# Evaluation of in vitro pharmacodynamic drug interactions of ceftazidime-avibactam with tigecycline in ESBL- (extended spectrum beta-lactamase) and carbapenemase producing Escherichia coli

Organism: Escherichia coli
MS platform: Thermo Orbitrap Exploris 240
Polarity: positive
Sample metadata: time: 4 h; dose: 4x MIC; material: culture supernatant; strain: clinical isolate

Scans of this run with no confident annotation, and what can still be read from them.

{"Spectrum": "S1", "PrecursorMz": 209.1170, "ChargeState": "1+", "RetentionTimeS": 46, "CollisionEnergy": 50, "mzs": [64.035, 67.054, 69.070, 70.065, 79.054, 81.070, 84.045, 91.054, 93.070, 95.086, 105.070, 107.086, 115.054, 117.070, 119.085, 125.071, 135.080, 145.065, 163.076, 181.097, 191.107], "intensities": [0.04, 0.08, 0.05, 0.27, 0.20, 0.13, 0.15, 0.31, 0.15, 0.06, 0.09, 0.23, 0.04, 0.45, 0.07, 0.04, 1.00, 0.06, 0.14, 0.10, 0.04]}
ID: Mass differences fit C2H6O to 163.076. By mass alone: 135.080 C9H11O+, 119.085 C9H11+, 117.070 C9H9+, 107.086 C8H11+, 105.070 C8H9+, 95.086 C7H11+, 93.070 C7H9+, 91.054 C7H7+, 81.070 C6H9+, 79.054 C6H7+, 70.065 C4H8N+, 69.070 C5H9+, 67.054 C5H7+. Possible markers: 91.054 (benzyl or tropylium), 70.065 (proline immonium).

{"Spectrum": "S2", "PrecursorMz": 298.3466, "RetentionTimeS": 50, "CollisionEnergy": 50, "mzs": [55.054, 57.070, 67.054, 69.070, 70.065, 72.081, 74.097, 81.070, 83.086, 84.081, 86.096, 95.086, 298.346], "intensities": [0.34, 0.32, 0.20, 0.27, 0.98, 0.90, 0.20, 0.20, 0.17, 0.16, 0.31, 0.15, 1.00], "assignment": ["C4H7+", "C4H9+", "", "C5H9+", "", "", "", "", "C6H11+", "", "", "", "precursor"]}
ID: The ion is C20H44N+. The spectrum may be mixed.

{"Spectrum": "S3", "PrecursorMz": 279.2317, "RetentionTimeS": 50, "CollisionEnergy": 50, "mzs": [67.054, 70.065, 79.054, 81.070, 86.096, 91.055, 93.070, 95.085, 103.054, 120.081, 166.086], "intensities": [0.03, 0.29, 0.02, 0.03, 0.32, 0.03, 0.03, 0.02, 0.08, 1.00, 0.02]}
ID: By mass alone: 86.096 C5H12N+, 70.065 C4H8N+. Possible markers: 86.096 (leucine or isoleucine immonium), 70.065 (proline immonium).

{"Spectrum": "S4", "PrecursorMz": 319.1397, "ChargeState": "1+", "RetentionTimeS": 101, "CollisionEnergy": 50, "mzs": [55.054, 56.049, 61.011, 68.049, 70.065, 72.081, 73.065, 83.073, 86.060, 86.097, 96.081, 98.096, 104.053, 123.092, 126.091, 130.065, 135.091, 137.059, 142.032, 142.086, 142.123, 160.097, 160.113, 178.062, 178.134, 192.065, 273.129, 273.196], "intensities": [0.24, 0.05, 0.04, 0.04, 0.11, 0.11, 0.07, 0.07, 0.05, 0.12, 0.09, 0.07, 0.04, 0.04, 1.00, 0.06, 0.07, 0.05, 0.07, 0.16, 0.10, 0.07, 0.05, 0.05, 0.05, 0.04, 0.08, 0.05], "assignment": ["C4H7+", "C3H6N+", "", "C4H6N+", "C4H8N+", "C4H10N+", "C4H9O+", "", "C4H8NO+", "C5H12N+", "C6H10N+", "C6H12N+", "", "C7H11N2+", "C7H12NO+", "C9H8N+", "C8H11N2+", "C8H9O2+", "", "C7H12NO2+", "", "C7H14NO3+", "C11H14N+", "", "C10H16N3+", "", "", ""]}
ID: Best ion formula, uncertain: C15H19N4O4+. This spectrum alone may not be enough to confirm it. The spectrum may be mixed.

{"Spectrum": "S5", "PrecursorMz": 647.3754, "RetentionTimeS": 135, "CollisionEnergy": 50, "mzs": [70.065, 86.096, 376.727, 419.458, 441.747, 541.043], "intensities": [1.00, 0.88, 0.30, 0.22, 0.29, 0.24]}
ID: By mass alone: 86.096 C5H12N+, 70.065 C4H8N+. Possible markers: 86.096 (leucine or isoleucine immonium), 70.065 (proline immonium).

{"Spectrum": "S6", "PrecursorMz": 297.1264, "RetentionTimeS": 274, "CollisionEnergy": 50, "mzs": [56.050, 61.011, 66.891, 69.070, 70.065, 86.096, 91.054, 92.057, 93.061, 95.060, 104.053, 110.071, 119.049, 120.053, 120.081, 121.056, 136.076, 137.079, 138.081], "intensities": [0.13, 0.09, 0.04, 0.04, 0.05, 0.14, 0.46, 0.30, 0.10, 0.04, 0.06, 0.47, 0.21, 0.19, 0.48, 0.09, 1.00, 0.75, 0.50], "assignment": ["C3H6N+", "C2H5S+", "", "", "C4H8N+", "C5H12N+", "C7H7+", "", "", "", "C4H10NS+", "", "C8H7O+", "", "C8H10N+", "", "C8H10NO+", "", ""]}
ID: Ion C14H21N2O3S+, likely [M+H]+ of C14H20N2O3S; structure open. This spectrum alone may not be enough to confirm it. The spectrum may be mixed.
Candidates for C14H20N2O3S [M+H]+, with the chance of each: H-Phe-Met-OH, CSCCC(NC(=O)C(N)Cc1ccccc1)C(=O)O, p=48%; not listed, p=52%

{"Spectrum": "S7", "PrecursorMz": 402.2345, "RetentionTimeS": 388, "CollisionEnergy": 50, "mzs": [60.056, 70.065, 72.081, 86.096, 95.061, 103.027, 110.072, 112.087, 158.092, 175.119, 288.204, 289.150, 347.703], "intensities": [0.16, 1.00, 0.31, 0.69, 0.12, 0.10, 0.39, 0.18, 0.12, 0.27, 0.16, 0.15, 0.10], "assignment": ["", "C4H8N+", "C4H10N+", "C5H12N+", "C5H7N2+", "", "C5H8N3+", "C5H10N3+", "C6H12N3O2+", "C6H15N4O2+", "", "C11H21N4O5+", ""]}
ID: Ion C17H32N5O6+, likely [M+H]+ of C17H31N5O6; structure open. This spectrum alone may not be enough to confirm it.
Candidates for C17H31N5O6 [M+H]+, with the chance of each: CCC(C)C(NC(=O)C(C)NC(=O)C(N)CCC(N)=O)C(=O)NC(C)C(=O)O (in silico), p=13%; not listed, p=87%

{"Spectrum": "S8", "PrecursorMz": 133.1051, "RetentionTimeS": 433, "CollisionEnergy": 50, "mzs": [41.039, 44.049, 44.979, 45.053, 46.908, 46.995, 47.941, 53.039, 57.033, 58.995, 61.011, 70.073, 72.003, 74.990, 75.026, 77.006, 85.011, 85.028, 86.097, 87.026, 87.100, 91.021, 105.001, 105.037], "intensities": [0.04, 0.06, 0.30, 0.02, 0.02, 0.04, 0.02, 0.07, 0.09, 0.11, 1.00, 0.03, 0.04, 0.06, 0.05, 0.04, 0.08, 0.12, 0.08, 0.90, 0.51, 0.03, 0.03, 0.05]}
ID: The ion is C6H14NO2+. What was isolated is the M+1 isotope of that ion. The spectrum may be mixed.

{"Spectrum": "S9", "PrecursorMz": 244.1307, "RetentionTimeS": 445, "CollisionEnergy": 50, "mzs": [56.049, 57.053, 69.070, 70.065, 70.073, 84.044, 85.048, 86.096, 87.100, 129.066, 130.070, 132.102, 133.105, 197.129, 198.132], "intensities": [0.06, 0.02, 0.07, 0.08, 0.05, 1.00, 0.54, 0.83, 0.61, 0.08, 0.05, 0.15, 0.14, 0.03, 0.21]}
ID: By mass alone: 132.102 C6H14NO2+, 129.066 C5H9N2O2+, 86.096 C5H12N+, 84.044 C4H6NO+, 70.065 C4H8N+, 69.070 C5H9+, 56.049 C3H6N+. Possible markers: 86.096 (leucine or isoleucine immonium), 84.044 (glutamate or glutamine fragment). The spectrum may be mixed.

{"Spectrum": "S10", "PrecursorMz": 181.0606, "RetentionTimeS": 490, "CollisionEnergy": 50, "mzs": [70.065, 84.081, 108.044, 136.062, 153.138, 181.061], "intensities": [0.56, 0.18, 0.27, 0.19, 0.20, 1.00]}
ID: The ion is C8H9N2O3+.

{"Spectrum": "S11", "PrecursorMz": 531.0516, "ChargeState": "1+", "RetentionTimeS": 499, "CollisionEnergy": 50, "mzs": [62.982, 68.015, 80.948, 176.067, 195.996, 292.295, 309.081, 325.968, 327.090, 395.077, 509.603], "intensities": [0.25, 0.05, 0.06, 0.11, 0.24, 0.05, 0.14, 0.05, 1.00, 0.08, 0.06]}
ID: Tentative formulas, best first: C14H21N4O14P2+ 0.88. If right, neutral C14H20N4O14P2, [M+H]+. Under C14H21N4O14P2+: assigned ions: 395.077 C13H21N2O8P2+, 325.968 C4H10NO12P2+, 176.067 C5H10N3O4+.

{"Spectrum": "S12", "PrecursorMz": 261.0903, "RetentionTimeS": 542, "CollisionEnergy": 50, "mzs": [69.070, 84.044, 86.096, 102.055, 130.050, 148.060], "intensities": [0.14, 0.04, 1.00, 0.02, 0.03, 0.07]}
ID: By mass alone: 148.060 C5H10NO4+, 86.096 C5H12N+, 69.070 C5H9+. Possible markers: 86.096 (leucine or isoleucine immonium). The spectrum may be mixed.

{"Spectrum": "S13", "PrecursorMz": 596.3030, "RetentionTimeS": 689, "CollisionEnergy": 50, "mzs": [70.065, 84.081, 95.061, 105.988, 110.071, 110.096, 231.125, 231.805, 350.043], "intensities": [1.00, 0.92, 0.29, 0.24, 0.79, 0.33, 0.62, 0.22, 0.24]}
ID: By mass alone: 110.096 C7H12N+, 110.071 C5H8N3+, 95.061 C5H7N2+, 84.081 C5H10N+, 70.065 C4H8N+. Possible markers: 110.071 (histidine immonium), 84.081 (lysine or pipecolate immonium), 70.065 (proline immonium).

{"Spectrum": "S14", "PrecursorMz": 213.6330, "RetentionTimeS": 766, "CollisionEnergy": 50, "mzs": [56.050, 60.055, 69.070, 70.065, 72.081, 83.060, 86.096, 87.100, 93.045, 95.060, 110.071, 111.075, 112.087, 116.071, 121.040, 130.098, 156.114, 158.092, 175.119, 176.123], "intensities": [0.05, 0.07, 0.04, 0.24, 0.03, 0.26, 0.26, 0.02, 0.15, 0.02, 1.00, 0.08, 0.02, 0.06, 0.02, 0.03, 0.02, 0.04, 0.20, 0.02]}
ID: Unassigned. The spectrum may be mixed.

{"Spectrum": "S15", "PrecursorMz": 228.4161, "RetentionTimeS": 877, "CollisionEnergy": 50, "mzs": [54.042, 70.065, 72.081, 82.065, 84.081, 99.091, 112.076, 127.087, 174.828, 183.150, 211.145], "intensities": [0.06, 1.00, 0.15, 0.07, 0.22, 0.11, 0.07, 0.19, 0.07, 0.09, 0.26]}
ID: No annotation.
